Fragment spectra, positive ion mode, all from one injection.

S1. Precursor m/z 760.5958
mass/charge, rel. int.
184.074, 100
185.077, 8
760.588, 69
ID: Tentatively the lipid PC 34:1 (C42H82NO8P, [M+H]+). This scan alone may not settle the call. Confidence 0.67. Eluted at 399 s.
Assigned peaks: 760.588 = precursor; 184.074 = C5H15NO4P+

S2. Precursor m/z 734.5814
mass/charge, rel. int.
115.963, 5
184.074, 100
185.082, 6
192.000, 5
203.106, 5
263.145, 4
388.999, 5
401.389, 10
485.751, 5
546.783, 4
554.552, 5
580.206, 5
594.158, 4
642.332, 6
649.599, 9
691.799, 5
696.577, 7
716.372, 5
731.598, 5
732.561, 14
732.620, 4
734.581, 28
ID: Ion C40H81NO8P+, likely [M+H]+ of C40H80NO8P; structure open. Confidence 0.70. Eluted at 401 s.
Assigned peaks: 734.581 = precursor; 554.552 = C35H72NO3+ (loss of C5H9O5P); 203.106 = C13H15O2+; 185.082 = C9H13O4+

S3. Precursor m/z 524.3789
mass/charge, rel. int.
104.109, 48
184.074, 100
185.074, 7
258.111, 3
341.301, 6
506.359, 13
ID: Composition C26H55NO7P+; not identified further. This scan alone may not settle the call. Confidence 0.95. Eluted at 407 s.
Assigned peaks: 506.359 = C26H53NO6P+ (loss of H2O); 184.074 = C5H15NO4P+; 104.109 = C5H14NO+

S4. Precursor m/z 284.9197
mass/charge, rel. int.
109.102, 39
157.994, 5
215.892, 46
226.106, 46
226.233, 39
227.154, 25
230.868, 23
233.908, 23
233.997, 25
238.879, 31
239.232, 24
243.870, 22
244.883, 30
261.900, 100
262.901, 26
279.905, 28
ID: Neutral losses: C2H6O to 238.879. Eluted at 441 s.

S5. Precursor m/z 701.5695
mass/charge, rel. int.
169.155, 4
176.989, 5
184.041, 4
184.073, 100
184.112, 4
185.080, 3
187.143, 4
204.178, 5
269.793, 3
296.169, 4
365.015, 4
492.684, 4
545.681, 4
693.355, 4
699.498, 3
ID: Tentatively the lipid SM 34:2;O2 (C39H77N2O6P, [M+H]+). This scan alone may not settle the call. Confidence 0.65. Eluted at 446 s.
Assigned peaks: 204.178 = C14H22N+; 184.073 = C5H15NO4P+

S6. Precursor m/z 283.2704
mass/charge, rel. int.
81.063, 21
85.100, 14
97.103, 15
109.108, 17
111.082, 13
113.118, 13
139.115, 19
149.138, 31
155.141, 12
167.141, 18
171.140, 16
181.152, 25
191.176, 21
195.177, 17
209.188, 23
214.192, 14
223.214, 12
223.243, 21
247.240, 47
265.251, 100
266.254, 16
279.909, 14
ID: Fragments with one fitting formula: 85.100 C6H13+. Eluted at 450 s.

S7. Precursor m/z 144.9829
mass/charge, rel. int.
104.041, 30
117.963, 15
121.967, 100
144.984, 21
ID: Tentative composition C2H7ClO3P+. Much of the strong signal is not assigned to this ion. Eluted at 453 s.

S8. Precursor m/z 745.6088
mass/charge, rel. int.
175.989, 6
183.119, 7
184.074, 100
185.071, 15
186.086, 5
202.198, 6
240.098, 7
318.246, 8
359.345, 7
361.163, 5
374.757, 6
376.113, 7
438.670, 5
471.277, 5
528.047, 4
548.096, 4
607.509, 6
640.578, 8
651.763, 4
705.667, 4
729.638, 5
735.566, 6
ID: Tentatively the lipid SM 36:3;O2 (C41H79N2O6P, [M+NH4]+). The selected precursor is its M+1 isotope peak. Confidence 0.63. Eluted at 463 s.

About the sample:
Source: Homo sapiens
Acquired on: maXis
Study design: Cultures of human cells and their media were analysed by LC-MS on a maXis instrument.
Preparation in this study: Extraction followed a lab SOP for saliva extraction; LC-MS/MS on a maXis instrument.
Material: cell culture
Method: maXis
Dataset: Human cell cultures
